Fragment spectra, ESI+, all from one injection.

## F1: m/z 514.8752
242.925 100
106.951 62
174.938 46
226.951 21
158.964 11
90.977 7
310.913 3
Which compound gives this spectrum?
Reads as inorganic or metal-containing ion. tR 1.8 min.

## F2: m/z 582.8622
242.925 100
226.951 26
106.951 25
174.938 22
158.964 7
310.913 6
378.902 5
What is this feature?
Reads as inorganic or metal-containing ion. tR 1.8 min.

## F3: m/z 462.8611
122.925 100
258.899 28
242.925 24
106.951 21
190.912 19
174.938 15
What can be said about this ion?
Reads as inorganic or metal-containing ion. tR 1.8 min.

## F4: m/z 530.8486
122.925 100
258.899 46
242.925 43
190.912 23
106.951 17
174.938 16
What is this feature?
Reads as inorganic or metal-containing ion. tR 1.8 min.

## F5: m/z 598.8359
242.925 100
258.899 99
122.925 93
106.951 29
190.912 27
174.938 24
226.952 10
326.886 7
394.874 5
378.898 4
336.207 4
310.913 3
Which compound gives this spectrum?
Reads as inorganic or metal-containing ion. tR 1.8 min.

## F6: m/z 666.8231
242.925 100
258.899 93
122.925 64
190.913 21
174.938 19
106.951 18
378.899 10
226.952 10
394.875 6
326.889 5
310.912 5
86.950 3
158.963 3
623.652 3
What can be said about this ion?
Reads as inorganic or metal-containing ion. tR 1.8 min.

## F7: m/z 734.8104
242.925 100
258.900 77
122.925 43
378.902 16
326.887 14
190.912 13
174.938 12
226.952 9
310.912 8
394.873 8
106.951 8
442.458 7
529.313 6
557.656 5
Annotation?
Reads as salt cluster ion (C10O10F15Na4K2+). tR 1.8 min.

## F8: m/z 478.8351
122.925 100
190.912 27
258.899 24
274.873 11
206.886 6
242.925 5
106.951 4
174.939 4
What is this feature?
Reads as inorganic or metal-containing ion. tR 1.8 min.

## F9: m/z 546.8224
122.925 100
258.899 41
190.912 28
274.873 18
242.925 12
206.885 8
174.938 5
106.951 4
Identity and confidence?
Reads as inorganic or metal-containing ion. tR 1.8 min.

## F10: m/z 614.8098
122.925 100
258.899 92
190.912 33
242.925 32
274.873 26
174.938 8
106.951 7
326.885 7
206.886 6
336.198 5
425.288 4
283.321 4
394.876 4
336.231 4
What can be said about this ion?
Reads as inorganic or metal-containing ion. tR 1.8 min.

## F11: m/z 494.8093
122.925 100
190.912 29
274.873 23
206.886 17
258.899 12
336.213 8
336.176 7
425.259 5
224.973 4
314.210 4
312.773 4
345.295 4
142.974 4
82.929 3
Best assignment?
Reads as inorganic or metal-containing ion. tR 1.8 min.

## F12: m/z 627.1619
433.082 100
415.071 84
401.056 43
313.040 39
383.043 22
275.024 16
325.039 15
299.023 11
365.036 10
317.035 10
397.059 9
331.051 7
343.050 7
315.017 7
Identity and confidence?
No annotation. tR 1.9 min.

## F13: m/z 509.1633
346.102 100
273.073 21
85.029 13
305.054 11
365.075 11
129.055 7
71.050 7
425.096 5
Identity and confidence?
By mass alone: 129.055 C6H9O3+, 85.029 C4H5O2+, 71.050 C4H7O+. tR 1.9 min.

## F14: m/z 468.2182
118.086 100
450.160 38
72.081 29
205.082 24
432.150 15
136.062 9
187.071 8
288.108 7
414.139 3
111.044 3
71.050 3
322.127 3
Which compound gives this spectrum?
By mass alone: 136.062 C5H6N5+, 118.086 C5H12NO2+, 72.081 C4H10N+. tR 1.9 min.

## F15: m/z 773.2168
303.050 100 C15H11O7+
465.103 27 C21H21O12+
85.029 11 C4H5O2+
71.050 6 C4H7O+
129.055 5 C6H9O3+
Best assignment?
Ion C33H41O21+, likely [M+H]+ of C33H40O21; structure open. Class: Flavonoids. tR 1.9 min.
Structure candidates for C33H40O21 [M+H]+, most likely first: CC1OC(OC2C(Oc3c(-c4ccc(O)c(O)c4)oc4cc(OC5OC(CO)C(O)C(O)C5O)cc(O)c4c3=O)OC(CO)C(O)C2O)C(O)C(O)C1O (8%) | CC1OC(OCC2OC(Oc3c(-c4ccc(O)cc4)oc4cc(O)c(OC5OC(CO)C(O)C(O)C5O)c(O)c4c3=O)C(O)C(O)C2O)C(O)C(O)C1O (4%) | CC1OC(OCC2OC(Oc3cc(O)c4c(=O)c(OC5OC(CO)C(O)C(O)C5O)c(-c5ccc(O)c(O)c5)oc4c3)C(O)C(O)C2O)C(O)C(O)C1O (3%) | not listed (85%)

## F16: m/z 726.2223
315.050 100 C16H11O7+
329.065 31 C17H13O7+
477.102 17 C22H21O12+
104.107 4
Which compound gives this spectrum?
Ion C32H40NO18+, likely [M+NH4]+ of C32H36O18; structure open. This scan alone may not settle the call. tR 1.9 min.
Structure candidates for C32H36O18 [M+NH4]+, most likely first: O=C(OC1CC(O)(C(=O)O)CC(O)C1O)C1C(C(=O)OC2CC(O)(C(=O)O)CC(O)C2O)C(c2ccc(O)c(O)c2)C1c1ccc(O)c(O)c1 (14%) | not listed (86%)

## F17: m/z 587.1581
587.158 100 C23H32NaO16+ (precursor)
461.127 31 C17H26NaO13+ loss of C6H6O3
336.140 12
399.126 7 C16H24NaO10+ loss of C7H8O6
336.180 5
293.933 5
258.300 5
275.720 5
Best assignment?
Best ion formula, uncertain: C23H32NaO16+. tR 2.1 min.
Structure candidates for C23H32O16 [M+Na]+, most likely first: Cc1occc(=O)c1OC1OC(COC(=O)CC(C)(O)CC(=O)O)C(O)C(O)C1OC1OCC(O)(CO)C1O (42%) | not listed (58%)

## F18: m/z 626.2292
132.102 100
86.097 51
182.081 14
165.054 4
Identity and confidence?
Formula candidates: C25H40NO17+, score 0.90. Assuming C25H40NO17+: main product ions: 182.081 C9H12NO3+, 165.054 C9H9O3+. tR 2.3 min.

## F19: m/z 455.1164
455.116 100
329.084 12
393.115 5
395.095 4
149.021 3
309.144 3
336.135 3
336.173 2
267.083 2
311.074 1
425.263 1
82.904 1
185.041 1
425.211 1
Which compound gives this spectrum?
Formula candidates: C16H27N2O9S2+, score 0.10. tR 3.1 min.

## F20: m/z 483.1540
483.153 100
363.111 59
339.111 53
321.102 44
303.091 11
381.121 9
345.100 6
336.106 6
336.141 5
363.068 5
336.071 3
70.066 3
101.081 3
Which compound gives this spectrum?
Mass differences fit C6H10O5 to 321.102, C6H12O6 to 303.091. By mass alone: 70.066 C4H8N+. Formula candidates: C20H27N4O8S+, score 0.11. tR 3.4 min.

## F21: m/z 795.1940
795.194 100 C33H40NaO21+ (precursor)
493.153 72 C18H30NaO14+
633.143 71 C27H30NaO16+ loss of C6H10O5
331.100 44 C12H20NaO9+
325.033 6 C15H10NaO7+
487.085 6 C21H20NaO12+
347.094 6 C12H20NaO10+
102.930 3
186.919 3
150.193 3
264.053 2
Identity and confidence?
Ion C33H40NaO21+, likely [M+Na]+ of C33H40O21; structure open. Class: Flavonoids. tR 3.5 min.
Structure candidates for C33H40O21 [M+Na]+, most likely first: quercetin 3-rutinoside-7-galactoside, CC1OC(OCC2OC(Oc3c(-c4ccc(O)c(O)c4)oc4cc(OC5OC(CO)C(O)C(O)C5O)cc(O)c4c3=O)C(O)C(O)C2O)C(O)C(O)C1O (15%) | CC1OC(Oc2cc(O)c3c(=O)c(OC4OC(CO)C(O)C(O)C4O)c(-c4ccc(O)c(O)c4)oc3c2)C(O)C(O)C1OC1OC(CO)C(O)C(O)C1O (6%) | not listed (79%)

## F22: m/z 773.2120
303.050 100 C15H11O7+
465.103 19 C21H21O12+
85.029 11 C4H5O2+
129.055 5 C6H9O3+
71.050 5 C4H7O+
Which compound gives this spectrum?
Ion C33H41O21+, likely [M+H]+ of C33H40O21; structure open. Class: Flavonoids. tR 3.5 min.
Structure candidates for C33H40O21 [M+H]+, most likely first: CC1OC(OC2C(Oc3c(-c4ccc(O)c(O)c4)oc4cc(OC5OC(CO)C(O)C(O)C5O)cc(O)c4c3=O)OC(CO)C(O)C2O)C(O)C(O)C1O (8%) | CC1OC(OCC2OC(Oc3c(-c4ccc(O)cc4)oc4cc(O)c(OC5OC(CO)C(O)C(O)C5O)c(O)c4c3=O)C(O)C(O)C2O)C(O)C(O)C1O (4%) | CC1OC(OCC2OC(Oc3cc(O)c4c(=O)c(OC5OC(CO)C(O)C(O)C5O)c(-c5ccc(O)c(O)c5)oc4c3)C(O)C(O)C2O)C(O)C(O)C1O (3%) | not listed (85%)

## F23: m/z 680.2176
372.107 100 C19H18NO7+
355.081 14 C19H15O7+
85.029 12 C4H5O2+
534.160 8 C25H28NO12+ loss of C6H10O4
71.050 7 C4H7O+
354.097 4 C19H16NO6+
129.055 4 C6H9O3+
680.217 4 C31H38NO16+ (precursor)
Identity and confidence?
Ion C31H38NO16+, likely [M+H]+ of C31H37NO16; structure open. Class: Flavonoids. tR 3.8 min.
Structure candidates for C31H37NO16 [M+H]+, most likely first: CC1OC(OC2C(Oc3c(-c4ccc(O)c(O)c4)oc4c(C5CCCN5)c(O)cc(O)c4c3=O)OC(CO)C(O)C2O)C(O)C(O)C1O (in silico) (15%) | CC1OC(OCC2OC(Oc3c(-c4ccc(O)c(O)c4)oc4c(C5CCCN5)c(O)cc(O)c4c3=O)C(O)C(O)C2O)C(O)C(O)C1O (in silico) (7%) | not listed (78%)

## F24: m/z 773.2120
303.050 100 C15H11O7+
465.102 21 C21H21O12+
85.029 11 C4H5O2+
71.050 5 C4H7O+
129.055 5 C6H9O3+
What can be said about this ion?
Ion C33H41O21+, likely [M+H]+ of C33H40O21; structure open. Class: Flavonoids. tR 4.0 min.
Structure candidates for C33H40O21 [M+H]+, most likely first: CC1OC(OC2C(Oc3c(-c4ccc(O)c(O)c4)oc4cc(OC5OC(CO)C(O)C(O)C5O)cc(O)c4c3=O)OC(CO)C(O)C2O)C(O)C(O)C1O (8%) | CC1OC(OCC2OC(Oc3c(-c4ccc(O)cc4)oc4cc(O)c(OC5OC(CO)C(O)C(O)C5O)c(O)c4c3=O)C(O)C(O)C2O)C(O)C(O)C1O (4%) | CC1OC(OCC2OC(Oc3cc(O)c4c(=O)c(OC5OC(CO)C(O)C(O)C5O)c(-c5ccc(O)c(O)c5)oc4c3)C(O)C(O)C2O)C(O)C(O)C1O (3%) | not listed (85%)

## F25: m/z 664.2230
356.112 100 C19H18NO6+
339.086 13 C19H15O6+
85.029 11 C4H5O2+
518.164 10
71.050 7 C4H7O+
664.224 5 C31H38NO15+ (precursor)
338.102 4 C19H16NO5+
129.055 4 C6H9O3+
Best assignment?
Ion C31H38NO15+, likely [M+H]+ of C31H37NO15; structure open. Class: Flavonoids. tR 4.0 min.

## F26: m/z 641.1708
315.049 100 C16H11O7+
317.065 46 C16H13O7+
333.060 17 C16H13O8+
85.029 10 C4H5O2+
477.102 4
Identity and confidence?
Tentatively COc1cc(-c2oc3cc(O)cc(O)c3c(=O)c2OOC2OC(C)C(O)C(O)C2OC2OC(CO)C(O)C(O)C2O)ccc1O or a related isomer (C28H32O17, [M+H]+). Class: Flavonoids. tR 4.1 min.

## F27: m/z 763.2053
617.147 100 C27H30NaO15+ loss of C6H10O4
763.206 66 C33H40NaO19+ (precursor)
331.100 25 C12H20NaO9+
309.037 4
455.109 4
Best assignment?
Tentatively CC1OC(Oc2c(-c3ccc(O)cc3)oc3cc(OC4OC(CO)C(O)C(O)C4OC4OC(C)C(O)C(O)C4O)cc(O)c3c2=O)C(O)C(O)C1O or a related isomer (C33H40O19, [M+Na]+). Class: Flavonoids. tR 4.1 min.
Structure candidates for C33H40O19 [M+Na]+, most likely first: CC1OC(Oc2c(-c3ccc(O)cc3)oc3cc(OC4OC(CO)C(O)C(O)C4OC4OC(C)C(O)C(O)C4O)cc(O)c3c2=O)C(O)C(O)C1O (28%) | Kaempferol-3-Glucoside-2''-Rhamnoside-7-Rhamnoside, CC1OC(Oc2cc(O)c3c(=O)c(OC4OC(CO)C(O)C(O)C4OC4OC(C)C(O)C(O)C4O)c(-c4ccc(O)cc4)oc3c2)C(O)C(O)C1O (23%) | Kaempferol-3-O-robinoside-7-O-rhamnoside, CC1OC(OCC2OC(Oc3c(-c4ccc(O)cc4)oc4cc(OC5OC(C)C(O)C(O)C5O)cc(O)c4c3=O)C(O)C(O)C2O)C(O)C(O)C1O (19%) | not listed (30%)

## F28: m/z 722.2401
414.129 100 C20H20N3O7+
722.239 68 C32H40N3O16+ (precursor)
70.066 54 C4H8N+
112.087 24 C5H10N3+
576.182 11 C26H30N3O12+ loss of C6H10O4
397.102 9
303.050 6
85.029 4 C4H5O2+
414.084 4
380.076 4 C20H14NO7+
Best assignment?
Ion C32H40N3O16+, likely [M+H]+ of C32H39N3O16; structure open. Class: Flavonoids. tR 4.1 min.

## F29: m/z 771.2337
317.065 100 C16H13O7+
463.123 19 C22H23O11+
85.029 10 C4H5O2+
71.050 5 C4H7O+
129.055 4 C6H9O3+
What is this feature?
Tentatively COc1cc(-c2oc3cc(OC4OC(COC5OC(C)C(O)C(O)C5O)C(O)C(O)C4O)cc(O)c3c(=O)c2OC2OC(C)C(O)C(O)C2O)ccc1O or a related isomer (C34H42O20, [M+H]+). Class: Flavonoids. tR 4.2 min.

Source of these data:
Organism or sample type: Styphnolobium japonicum
Mass spectrometer: Orbitrap Fusion
Study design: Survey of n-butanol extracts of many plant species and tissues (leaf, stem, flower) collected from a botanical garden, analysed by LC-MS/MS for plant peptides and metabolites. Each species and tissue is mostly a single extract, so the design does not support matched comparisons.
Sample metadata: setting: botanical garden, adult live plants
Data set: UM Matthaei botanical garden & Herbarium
